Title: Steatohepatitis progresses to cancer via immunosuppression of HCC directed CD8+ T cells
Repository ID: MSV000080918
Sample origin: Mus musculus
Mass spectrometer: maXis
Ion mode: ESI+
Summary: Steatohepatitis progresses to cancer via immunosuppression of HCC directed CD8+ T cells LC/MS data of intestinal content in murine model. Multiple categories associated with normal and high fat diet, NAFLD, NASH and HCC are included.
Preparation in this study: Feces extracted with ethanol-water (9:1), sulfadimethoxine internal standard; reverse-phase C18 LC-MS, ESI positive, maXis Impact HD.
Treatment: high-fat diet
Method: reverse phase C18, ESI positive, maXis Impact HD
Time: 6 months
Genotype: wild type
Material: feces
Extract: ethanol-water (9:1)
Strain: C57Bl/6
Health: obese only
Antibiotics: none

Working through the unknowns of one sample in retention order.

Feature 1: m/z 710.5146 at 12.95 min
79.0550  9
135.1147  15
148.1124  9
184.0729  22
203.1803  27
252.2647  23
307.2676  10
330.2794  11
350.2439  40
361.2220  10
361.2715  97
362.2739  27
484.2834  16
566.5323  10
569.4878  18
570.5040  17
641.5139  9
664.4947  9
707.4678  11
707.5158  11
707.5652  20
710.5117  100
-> Composition C40H73NO7P+; not identified further. A better scan would help confirm this.

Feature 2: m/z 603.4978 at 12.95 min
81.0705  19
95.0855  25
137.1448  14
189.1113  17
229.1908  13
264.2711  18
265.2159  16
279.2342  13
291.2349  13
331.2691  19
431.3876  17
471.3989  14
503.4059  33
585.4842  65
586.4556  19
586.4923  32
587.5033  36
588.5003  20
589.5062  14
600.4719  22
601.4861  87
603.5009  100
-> Low-mass fragments fit 95.0855 C7H11+, 81.0705 C6H9+. No formula scored well. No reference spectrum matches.

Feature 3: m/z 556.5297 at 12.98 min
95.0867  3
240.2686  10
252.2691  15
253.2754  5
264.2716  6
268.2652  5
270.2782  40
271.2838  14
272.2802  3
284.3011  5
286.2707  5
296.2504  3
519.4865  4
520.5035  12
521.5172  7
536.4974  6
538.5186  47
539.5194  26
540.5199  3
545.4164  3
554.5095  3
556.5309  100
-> Mass differences fit H2O to 538.5186. Composition C34H70NO4+; not identified further. A better scan would help confirm this.

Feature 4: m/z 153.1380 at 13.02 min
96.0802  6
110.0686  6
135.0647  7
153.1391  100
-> Composition C9H17N2+; not identified further.

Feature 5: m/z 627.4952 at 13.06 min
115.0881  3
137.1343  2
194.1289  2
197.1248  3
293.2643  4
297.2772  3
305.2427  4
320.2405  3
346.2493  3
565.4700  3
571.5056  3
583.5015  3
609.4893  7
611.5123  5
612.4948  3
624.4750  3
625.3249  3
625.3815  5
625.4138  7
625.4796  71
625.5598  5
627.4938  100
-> Tentative composition C40H67O5+. A better scan would help confirm this.

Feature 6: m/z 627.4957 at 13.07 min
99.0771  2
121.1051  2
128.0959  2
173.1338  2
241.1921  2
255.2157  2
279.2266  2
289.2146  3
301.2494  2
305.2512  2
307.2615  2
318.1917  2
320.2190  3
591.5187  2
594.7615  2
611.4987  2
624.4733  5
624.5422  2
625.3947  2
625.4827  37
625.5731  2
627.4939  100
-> Tentative composition C40H67O5+.

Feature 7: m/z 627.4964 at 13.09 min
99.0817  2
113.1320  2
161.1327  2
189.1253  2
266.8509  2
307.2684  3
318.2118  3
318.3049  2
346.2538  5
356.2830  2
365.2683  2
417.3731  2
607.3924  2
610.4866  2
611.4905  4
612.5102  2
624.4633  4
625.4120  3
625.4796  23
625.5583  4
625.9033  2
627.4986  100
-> Tentative composition C40H67O5+.

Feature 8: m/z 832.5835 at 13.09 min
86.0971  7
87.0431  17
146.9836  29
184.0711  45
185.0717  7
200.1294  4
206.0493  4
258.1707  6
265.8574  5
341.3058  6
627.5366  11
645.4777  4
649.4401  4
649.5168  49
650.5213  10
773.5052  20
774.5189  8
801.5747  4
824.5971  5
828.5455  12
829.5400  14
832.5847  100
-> Ion C48H83NO8P+, likely [M+H]+ of C48H82NO8P; structure open. Class: Glycerophospholipids.

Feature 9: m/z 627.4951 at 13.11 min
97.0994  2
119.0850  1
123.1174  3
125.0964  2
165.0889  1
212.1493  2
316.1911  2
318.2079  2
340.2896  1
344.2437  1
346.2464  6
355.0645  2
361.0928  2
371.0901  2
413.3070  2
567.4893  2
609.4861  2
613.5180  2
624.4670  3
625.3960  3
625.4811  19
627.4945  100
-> Mass differences fit H2O to 609.4861. Tentative composition C40H67O5+. A better scan would help confirm this.

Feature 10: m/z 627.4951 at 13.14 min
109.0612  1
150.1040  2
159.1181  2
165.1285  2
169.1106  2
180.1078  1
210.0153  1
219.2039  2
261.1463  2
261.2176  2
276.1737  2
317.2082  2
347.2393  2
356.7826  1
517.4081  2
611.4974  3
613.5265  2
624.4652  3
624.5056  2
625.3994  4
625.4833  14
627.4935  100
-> Tentative composition C40H67O5+. A better scan would help confirm this.

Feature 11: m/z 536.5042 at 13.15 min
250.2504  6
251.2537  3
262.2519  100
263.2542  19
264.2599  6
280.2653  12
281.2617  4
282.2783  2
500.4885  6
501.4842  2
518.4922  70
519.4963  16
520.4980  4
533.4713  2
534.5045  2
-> Mass differences fit H2O to 518.4922. Ion C34H66NO3+, likely [M+H]+ of C34H65NO3; structure open. Class: Sphingolipids. A better scan would help confirm this.

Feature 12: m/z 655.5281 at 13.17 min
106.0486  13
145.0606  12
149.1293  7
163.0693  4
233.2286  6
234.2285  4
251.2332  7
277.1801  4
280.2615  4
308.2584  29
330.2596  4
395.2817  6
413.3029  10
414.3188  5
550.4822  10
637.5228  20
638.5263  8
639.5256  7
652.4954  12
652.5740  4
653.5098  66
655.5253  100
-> Tentative composition C37H71N2O7+. A better scan would help confirm this.

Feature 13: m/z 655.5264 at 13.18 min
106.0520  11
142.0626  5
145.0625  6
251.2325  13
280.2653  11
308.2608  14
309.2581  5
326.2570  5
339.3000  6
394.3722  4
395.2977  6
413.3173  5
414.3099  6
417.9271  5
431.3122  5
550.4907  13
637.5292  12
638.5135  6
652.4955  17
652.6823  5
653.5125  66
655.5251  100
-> Composition C37H71N2O7+; not identified further. A better scan would help confirm this.

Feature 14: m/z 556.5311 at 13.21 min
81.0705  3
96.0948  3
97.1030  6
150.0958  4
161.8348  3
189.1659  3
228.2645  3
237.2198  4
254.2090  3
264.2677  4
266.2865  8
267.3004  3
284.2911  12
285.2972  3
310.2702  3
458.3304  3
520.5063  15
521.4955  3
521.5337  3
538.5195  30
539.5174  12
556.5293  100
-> Mass differences fit H2O to 538.5195. Tentative composition C34H70NO4+.

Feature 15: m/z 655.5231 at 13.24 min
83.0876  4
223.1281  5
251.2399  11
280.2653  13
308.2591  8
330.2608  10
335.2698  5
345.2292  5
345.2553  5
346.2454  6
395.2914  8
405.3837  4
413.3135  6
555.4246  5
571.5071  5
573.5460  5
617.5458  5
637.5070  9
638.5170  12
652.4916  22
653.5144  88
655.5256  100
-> Composition C37H71N2O7+; not identified further. A better scan would help confirm this.
